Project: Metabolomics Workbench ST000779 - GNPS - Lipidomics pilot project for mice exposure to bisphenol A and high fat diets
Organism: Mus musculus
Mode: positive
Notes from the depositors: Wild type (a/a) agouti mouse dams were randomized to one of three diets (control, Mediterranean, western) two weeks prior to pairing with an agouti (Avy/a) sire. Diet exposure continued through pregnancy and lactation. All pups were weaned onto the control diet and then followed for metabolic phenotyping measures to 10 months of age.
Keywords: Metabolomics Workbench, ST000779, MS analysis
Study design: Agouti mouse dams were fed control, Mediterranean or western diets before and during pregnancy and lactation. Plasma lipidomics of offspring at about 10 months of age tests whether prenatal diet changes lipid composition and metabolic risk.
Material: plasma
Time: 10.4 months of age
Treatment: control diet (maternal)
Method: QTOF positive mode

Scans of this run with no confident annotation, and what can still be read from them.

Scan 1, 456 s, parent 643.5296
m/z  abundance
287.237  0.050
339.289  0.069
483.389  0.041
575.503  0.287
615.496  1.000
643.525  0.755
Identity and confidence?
Tentative formulas, best first: C36H71N2O7+ 0.41. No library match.

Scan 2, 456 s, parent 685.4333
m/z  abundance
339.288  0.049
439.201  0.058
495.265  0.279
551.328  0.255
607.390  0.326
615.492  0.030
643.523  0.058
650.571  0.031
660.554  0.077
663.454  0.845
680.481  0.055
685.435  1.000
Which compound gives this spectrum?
Composition C42H63NaO4P+; not identified further. Another ion of the same compound would help confirm this.
Peak formulas, by exact mass: 685.435 precursor; 607.390 C36H57NaO4P+ (C6H6 lost); 439.201 C24H33NaO4P+

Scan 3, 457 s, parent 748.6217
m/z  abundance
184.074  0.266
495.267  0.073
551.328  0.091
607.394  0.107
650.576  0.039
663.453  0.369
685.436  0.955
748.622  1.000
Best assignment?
Composition C42H87NO7P+; not identified further. Much of the strong signal is not assigned to this ion.

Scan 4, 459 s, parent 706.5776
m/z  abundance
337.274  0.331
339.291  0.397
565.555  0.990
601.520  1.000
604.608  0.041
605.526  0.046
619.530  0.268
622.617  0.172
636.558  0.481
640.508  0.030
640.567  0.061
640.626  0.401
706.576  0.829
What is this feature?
Tentative formulas, best first: C39H81NO7P+ 0.25. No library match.

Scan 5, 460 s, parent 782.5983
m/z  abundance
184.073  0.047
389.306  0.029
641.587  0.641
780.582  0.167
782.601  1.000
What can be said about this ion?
Ion formula probably C45H83NO7P+. What was isolated is the M+2 isotope of that ion.

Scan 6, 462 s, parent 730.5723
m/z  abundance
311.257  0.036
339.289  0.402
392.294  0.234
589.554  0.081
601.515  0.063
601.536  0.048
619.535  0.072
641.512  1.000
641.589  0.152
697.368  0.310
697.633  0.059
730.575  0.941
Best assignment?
Ion formula probably C41H81NO7P+.

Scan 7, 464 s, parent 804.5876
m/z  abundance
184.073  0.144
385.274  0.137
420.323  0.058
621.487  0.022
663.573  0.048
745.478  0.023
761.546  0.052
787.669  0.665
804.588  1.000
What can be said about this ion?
Composition C47H83NO7P+; not identified further.

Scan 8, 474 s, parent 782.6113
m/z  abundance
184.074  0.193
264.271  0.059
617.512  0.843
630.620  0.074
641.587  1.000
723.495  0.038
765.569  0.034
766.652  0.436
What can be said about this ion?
Composition C45H85NO7P+; not identified further.

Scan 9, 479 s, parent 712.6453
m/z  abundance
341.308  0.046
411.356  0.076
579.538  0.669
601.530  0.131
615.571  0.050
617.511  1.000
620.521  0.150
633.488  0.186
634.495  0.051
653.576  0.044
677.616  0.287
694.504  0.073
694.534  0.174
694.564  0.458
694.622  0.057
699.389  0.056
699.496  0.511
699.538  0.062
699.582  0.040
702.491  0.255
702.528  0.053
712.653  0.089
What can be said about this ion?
Ion formula probably C43H86NO6+. Much of the strong signal is not assigned to this ion.

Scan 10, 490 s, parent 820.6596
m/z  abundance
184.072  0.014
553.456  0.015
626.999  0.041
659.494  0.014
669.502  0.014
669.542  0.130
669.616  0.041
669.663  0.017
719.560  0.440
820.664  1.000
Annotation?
Ion formula probably C47H91NNaO8+. Another ion of the same compound would help confirm this.

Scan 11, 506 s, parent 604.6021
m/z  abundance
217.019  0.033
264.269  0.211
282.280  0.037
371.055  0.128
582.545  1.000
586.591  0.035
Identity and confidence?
Ion formula probably C40H78NO2+.

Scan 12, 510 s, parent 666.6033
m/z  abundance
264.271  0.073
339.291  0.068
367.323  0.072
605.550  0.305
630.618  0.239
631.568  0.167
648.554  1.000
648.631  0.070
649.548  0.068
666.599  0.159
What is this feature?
Ion formula probably C41H80NO5+. Much of the strong signal is not assigned to this ion.

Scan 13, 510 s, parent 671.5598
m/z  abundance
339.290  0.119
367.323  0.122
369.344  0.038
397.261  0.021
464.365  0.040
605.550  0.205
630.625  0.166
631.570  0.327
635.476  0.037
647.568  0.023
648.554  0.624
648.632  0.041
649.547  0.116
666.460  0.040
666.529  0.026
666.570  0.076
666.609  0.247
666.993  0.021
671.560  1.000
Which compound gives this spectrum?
Ion formula probably C41H76NaO5+. Another ion of the same compound would help confirm this.

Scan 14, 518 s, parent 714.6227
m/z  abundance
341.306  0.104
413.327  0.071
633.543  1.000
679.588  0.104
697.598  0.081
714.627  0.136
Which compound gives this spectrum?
Losses from the precursor: H2O + NH3 to 679.588. Tentative formulas, best first: C42H84NO7+ 0.70. If C42H84NO7+: fragments: 697.598 C42H81O7+, 679.588 C42H79O6+, 633.543 C40H73O5+, 413.327 C24H45O5+, 341.306 C21H41O3+. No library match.

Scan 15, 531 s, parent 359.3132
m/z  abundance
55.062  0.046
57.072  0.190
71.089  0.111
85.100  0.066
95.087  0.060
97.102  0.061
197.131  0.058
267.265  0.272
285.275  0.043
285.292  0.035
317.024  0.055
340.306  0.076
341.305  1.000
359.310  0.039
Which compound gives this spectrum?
Fragments with one fitting formula: 97.102 C7H13+. No formula scored well. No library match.

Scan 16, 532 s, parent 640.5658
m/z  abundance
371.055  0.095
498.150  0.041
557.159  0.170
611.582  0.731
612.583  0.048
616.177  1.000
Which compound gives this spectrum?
Ion formula probably C42H74NO3+. This scan alone may not settle the call. Much of the strong signal is not assigned to this ion.

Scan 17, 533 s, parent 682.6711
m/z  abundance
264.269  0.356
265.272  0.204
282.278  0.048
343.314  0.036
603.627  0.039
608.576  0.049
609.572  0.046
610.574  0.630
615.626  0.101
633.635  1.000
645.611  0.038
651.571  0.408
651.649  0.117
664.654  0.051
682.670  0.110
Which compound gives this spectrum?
Ion formula probably C43H88NO4+. Much of the strong signal is not assigned to this ion.

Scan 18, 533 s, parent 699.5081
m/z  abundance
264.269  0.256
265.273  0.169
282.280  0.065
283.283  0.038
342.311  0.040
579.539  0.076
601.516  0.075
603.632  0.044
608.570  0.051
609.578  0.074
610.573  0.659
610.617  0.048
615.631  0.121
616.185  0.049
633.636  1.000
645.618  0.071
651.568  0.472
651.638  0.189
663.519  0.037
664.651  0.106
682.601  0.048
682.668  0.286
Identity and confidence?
Likely inorganic or metal-containing ion.

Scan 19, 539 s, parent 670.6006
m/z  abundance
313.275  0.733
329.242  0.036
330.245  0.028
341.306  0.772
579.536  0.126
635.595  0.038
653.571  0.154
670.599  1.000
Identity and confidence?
Ion formula probably C40H80NO6+.
Peak formulas, by exact mass: 670.599 precursor; 653.571 C40H77O6+ (NH3 lost); 579.536 C37H71O4+ (C3H9NO2 lost); 341.306 C21H41O3+; 313.275 C19H37O3+

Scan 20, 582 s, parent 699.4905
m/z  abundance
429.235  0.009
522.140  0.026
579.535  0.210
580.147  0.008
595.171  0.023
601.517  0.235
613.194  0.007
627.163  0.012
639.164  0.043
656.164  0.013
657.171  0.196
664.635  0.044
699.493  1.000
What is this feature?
C37H73NaO8P+; most likely C37H73O8P as [M+Na]+. No structure assigned.
Peak formulas, by exact mass: 699.493 precursor; 601.517 C37H70NaO4+ (H3PO4 lost); 579.535 C35H72NaO4+

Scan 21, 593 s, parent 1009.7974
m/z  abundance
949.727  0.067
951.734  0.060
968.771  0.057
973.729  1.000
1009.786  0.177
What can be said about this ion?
Ion formula probably C65H105N2O6+. Another ion of the same compound would help confirm this. Much of the strong signal is not assigned to this ion.

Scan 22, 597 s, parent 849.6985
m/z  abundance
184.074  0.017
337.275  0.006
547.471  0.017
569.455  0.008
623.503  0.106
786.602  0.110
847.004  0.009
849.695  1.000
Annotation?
Composition C53H94NaO6+; not identified further. Likely class: Glycerolipids. Another ion of the same compound would help confirm this.
Peak formulas, by exact mass: 849.695 precursor; 337.275 C21H37O3+; 184.074 C9H12O4+•
